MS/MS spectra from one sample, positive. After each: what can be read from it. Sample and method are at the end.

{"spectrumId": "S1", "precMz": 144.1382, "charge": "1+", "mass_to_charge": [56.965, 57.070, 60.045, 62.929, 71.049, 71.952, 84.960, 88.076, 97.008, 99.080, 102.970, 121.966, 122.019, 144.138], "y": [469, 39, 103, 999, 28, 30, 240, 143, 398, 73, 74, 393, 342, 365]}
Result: Ion C8H18NO+, likely [M+H]+ of C8H17NO; structure open. Much of the strong signal is not assigned to this ion. RT = 597 s

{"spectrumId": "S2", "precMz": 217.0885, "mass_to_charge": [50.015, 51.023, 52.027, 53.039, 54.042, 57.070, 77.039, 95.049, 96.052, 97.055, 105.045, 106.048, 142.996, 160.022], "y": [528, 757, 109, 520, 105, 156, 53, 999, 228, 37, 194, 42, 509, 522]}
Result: By mass alone: 95.049 C6H7O+, 57.070 C4H9+, 53.039 C4H5+, 51.023 C4H3+. Candidate ion formulas, none certain: C10H17O3S+ (score 0.16, explains 52%). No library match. RT = 597 s

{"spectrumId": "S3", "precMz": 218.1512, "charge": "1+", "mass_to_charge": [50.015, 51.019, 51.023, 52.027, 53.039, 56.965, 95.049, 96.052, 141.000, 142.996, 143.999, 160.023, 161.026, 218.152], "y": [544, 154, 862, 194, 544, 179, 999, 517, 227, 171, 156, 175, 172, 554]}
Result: Ion C12H21NNaO+, likely [M+Na]+ of C12H21NO; structure open. This ion alone may not settle the call. RT = 598 s.
Annotated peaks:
- 218.152 C12H21NNaO+ precursor
- 95.049 C6H7O+
- 53.039 C4H5+
- 51.023 C4H3+
- 50.015 C4H2+•

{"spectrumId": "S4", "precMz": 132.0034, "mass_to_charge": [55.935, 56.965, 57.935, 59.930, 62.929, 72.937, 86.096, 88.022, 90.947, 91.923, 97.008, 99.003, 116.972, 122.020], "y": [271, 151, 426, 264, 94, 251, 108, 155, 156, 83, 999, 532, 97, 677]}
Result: Likely inorganic or metal-containing ion. This scan alone may not settle the call. RT = 598 s

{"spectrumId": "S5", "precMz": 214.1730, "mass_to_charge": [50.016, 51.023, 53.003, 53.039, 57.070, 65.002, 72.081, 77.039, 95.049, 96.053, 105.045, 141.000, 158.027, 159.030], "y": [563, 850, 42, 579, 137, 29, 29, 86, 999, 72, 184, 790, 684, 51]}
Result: Formula: undetermined. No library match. RT = 598 s

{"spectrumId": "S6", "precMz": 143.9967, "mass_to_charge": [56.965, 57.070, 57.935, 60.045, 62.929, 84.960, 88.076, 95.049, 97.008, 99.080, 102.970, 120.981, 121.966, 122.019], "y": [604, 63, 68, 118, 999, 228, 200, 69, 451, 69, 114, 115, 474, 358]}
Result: Likely inorganic or metal-containing ion. This scan alone may not settle the call. RT = 599 s

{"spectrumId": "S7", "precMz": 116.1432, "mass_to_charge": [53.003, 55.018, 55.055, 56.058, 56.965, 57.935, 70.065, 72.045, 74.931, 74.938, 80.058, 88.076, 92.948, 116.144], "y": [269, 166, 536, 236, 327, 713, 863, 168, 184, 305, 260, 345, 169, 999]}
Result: Formula: undetermined. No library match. RT = 600 s

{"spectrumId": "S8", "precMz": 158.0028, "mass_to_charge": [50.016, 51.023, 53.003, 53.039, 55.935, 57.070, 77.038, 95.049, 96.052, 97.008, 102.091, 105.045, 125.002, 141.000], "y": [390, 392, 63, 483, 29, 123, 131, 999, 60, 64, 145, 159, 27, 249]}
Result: Formula: undetermined. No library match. RT = 600 s

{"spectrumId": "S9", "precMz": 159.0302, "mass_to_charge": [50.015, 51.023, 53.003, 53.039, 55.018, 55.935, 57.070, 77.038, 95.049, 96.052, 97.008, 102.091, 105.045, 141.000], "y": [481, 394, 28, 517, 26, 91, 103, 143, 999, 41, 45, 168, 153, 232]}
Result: Ion formula C6H8NO2S+; adduct and structure open. Likely class: Benzene and substituted derivatives. The selected precursor is its M+1 isotope peak. RT = 600 s

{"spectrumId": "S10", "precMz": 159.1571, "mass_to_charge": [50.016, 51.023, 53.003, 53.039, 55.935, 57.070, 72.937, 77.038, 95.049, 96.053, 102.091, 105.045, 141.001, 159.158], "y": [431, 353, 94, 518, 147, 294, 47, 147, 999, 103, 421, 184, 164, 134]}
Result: Formula: undetermined. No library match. RT = 601 s

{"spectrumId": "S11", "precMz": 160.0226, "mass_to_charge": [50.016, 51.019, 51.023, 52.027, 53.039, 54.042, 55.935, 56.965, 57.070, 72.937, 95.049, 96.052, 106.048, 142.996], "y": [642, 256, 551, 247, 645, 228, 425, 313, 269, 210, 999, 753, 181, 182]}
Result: Precursor loses NH3 to 142.996. Formula: undetermined. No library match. RT = 601 s

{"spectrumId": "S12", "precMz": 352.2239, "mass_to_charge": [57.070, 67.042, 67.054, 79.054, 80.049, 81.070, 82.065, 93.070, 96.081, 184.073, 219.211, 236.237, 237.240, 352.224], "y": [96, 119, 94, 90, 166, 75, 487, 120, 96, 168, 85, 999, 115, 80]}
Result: Ion formula C16H35NO5P+; adduct and structure open. RT = 602 s

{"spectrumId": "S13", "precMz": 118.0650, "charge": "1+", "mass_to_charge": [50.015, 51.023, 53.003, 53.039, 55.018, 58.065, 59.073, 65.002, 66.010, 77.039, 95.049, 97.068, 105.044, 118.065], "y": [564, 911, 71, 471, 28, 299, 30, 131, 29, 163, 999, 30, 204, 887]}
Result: Ion formula C8H8N+; adduct and structure open. RT = 604 s.
Annotated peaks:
- 118.065 C8H8N+ precursor
- 77.039 C6H5+ (C2H3N lost)
- 53.039 C4H5+ (C4H3N lost)
- 51.023 C4H3+ (C4H5N lost)
- 50.015 C4H2+•

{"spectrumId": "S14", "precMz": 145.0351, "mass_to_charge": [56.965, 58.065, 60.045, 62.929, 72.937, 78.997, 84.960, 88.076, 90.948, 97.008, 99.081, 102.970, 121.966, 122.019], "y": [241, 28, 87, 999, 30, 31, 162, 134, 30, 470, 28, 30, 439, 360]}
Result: Formula: undetermined. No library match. RT = 604 s

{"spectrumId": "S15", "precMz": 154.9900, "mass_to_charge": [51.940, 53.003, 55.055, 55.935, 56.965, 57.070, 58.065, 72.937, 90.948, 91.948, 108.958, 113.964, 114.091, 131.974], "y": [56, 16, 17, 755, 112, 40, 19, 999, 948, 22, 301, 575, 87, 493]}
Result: Likely inorganic or metal-containing ion. RT = 606 s

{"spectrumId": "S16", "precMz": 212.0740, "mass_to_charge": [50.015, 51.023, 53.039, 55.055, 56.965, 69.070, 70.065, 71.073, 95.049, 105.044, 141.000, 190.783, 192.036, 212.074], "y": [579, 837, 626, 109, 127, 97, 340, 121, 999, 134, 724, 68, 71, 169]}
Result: Tentative composition C10H14NO2S+. RT = 606 s.
Ranked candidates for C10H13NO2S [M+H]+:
- 1-(benzenesulfonyl)pyrrolidine, O=S(=O)(c1ccccc1)N1CCCC1 44%
- none of these 56%
Annotated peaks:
- 212.074 C10H14NO2S+ precursor
- 141.000 C6H5O2S+ (C4H9N lost)
- 95.049 C6H7O+
- 70.065 C4H8N+
- 69.070 C5H9+
- 55.055 C4H7+
- 53.039 C4H5+
- 51.023 C4H3+
- 50.015 C4H2+•

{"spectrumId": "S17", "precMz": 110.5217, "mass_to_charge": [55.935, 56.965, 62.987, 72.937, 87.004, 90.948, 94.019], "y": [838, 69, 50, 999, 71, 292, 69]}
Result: Likely inorganic or metal-containing ion. RT = 606 s

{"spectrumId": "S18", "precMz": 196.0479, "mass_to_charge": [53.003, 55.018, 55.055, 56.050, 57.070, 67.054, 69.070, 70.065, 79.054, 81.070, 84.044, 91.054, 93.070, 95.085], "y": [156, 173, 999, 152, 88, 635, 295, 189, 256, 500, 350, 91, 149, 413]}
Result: By mass alone: 91.054 C7H7+, 84.044 C4H6NO+, 56.050 C3H6N+, 55.018 C3H3O+. Often a marker: 84.044 (glutamate or glutamine fragment); isomers are possible. Formula: undetermined. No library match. RT = 607 s

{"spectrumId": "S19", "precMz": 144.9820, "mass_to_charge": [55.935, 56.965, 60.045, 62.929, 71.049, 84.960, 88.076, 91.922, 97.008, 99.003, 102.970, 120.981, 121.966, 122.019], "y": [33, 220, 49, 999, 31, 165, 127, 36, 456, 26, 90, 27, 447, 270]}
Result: Likely inorganic or metal-containing ion. This scan alone may not settle the call. RT = 608 s

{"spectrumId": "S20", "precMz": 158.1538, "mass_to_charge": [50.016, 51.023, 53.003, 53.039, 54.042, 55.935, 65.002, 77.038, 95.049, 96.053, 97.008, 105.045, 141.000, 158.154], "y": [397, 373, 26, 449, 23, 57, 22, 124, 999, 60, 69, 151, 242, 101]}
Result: Tentative composition C9H20NO+. The call may need more than this one scan. RT = 609 s

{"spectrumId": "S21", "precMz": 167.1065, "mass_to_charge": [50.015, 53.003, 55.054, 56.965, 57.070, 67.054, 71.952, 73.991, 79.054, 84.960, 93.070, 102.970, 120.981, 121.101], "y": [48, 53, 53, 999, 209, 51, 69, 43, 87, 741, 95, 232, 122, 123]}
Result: Tentative composition C10H15O2+. Much of the strong signal is not assigned to this ion. RT = 610 s

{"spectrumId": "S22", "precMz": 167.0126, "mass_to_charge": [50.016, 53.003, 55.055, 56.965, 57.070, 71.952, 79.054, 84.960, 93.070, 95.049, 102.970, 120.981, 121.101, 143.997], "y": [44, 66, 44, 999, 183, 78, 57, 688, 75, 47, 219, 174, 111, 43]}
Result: Likely inorganic or metal-containing ion. RT = 610 s

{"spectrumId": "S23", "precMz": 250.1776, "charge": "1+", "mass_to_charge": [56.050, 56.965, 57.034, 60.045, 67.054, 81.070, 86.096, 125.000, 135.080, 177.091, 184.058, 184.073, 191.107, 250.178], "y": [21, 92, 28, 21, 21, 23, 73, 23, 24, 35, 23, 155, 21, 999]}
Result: By mass alone: 86.096 C5H12N+, 81.070 C6H9+, 67.054 C5H7+, 60.045 C2H6NO+, 57.034 C3H5O+, 56.050 C3H6N+. Formula: undetermined. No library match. RT = 611 s

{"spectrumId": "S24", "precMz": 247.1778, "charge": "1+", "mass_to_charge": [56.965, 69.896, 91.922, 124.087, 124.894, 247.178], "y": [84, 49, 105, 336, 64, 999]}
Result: Ion formula C13H24N2NaO+; adduct and structure open. This ion alone may not settle the call. RT = 611 s

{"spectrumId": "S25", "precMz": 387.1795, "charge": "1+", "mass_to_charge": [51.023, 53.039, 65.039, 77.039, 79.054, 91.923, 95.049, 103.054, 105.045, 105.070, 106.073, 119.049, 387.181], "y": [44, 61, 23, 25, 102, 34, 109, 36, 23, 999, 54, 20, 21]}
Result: [M+H]+ of C22H26O6; best candidate, uncertain: Cc1ccc(C2OC3COC(c4ccc(C)cc4)OC3C(C(O)CO)O2)cc1. RT = 612 s.
Ranked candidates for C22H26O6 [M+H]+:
- Cc1ccc(C2OC3COC(c4ccc(C)cc4)OC3C(C(O)CO)O2)cc1 57%
- none of these 43%
Annotated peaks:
- 387.181 C22H27O6+ precursor
- 105.070 C8H9+
- 95.049 C6H7O+
- 79.054 C6H7+
- 53.039 C4H5+
- 51.023 C4H3+

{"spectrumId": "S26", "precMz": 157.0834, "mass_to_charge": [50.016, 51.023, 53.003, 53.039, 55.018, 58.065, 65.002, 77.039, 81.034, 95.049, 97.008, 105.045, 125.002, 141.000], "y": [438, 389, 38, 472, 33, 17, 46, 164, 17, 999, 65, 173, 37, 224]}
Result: Candidate ion formulas, none certain: C6H14NaO3+ (score 0.15, explains 74%). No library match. RT = 612 s

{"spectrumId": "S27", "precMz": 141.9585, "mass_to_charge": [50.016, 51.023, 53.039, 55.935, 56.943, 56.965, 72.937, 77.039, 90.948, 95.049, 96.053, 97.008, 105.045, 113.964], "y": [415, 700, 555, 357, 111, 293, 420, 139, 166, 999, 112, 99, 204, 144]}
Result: Likely iron adduct ion: FeC3H4NO2+. RT = 613 s

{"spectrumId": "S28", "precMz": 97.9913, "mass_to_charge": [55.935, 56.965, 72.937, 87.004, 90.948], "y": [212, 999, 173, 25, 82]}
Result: Likely inorganic or metal-containing ion. RT = 613 s

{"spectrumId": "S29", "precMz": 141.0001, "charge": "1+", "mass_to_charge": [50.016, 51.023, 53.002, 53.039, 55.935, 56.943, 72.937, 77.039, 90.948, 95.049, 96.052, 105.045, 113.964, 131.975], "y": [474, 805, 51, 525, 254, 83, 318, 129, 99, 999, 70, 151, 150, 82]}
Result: Ion formula C6H5O2S+; adduct and structure open. RT = 614 s.
Annotated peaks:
- 77.039 C6H5+ (O2S lost)
- 53.039 C4H5+ (C2O2S lost)
- 53.002 C3HO+ (C3H4OS lost)
- 51.023 C4H3+ (C2H2O2S lost)
- 50.016 C4H2+•

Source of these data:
Source: Homo sapiens
MS platform: Q Exactive
Study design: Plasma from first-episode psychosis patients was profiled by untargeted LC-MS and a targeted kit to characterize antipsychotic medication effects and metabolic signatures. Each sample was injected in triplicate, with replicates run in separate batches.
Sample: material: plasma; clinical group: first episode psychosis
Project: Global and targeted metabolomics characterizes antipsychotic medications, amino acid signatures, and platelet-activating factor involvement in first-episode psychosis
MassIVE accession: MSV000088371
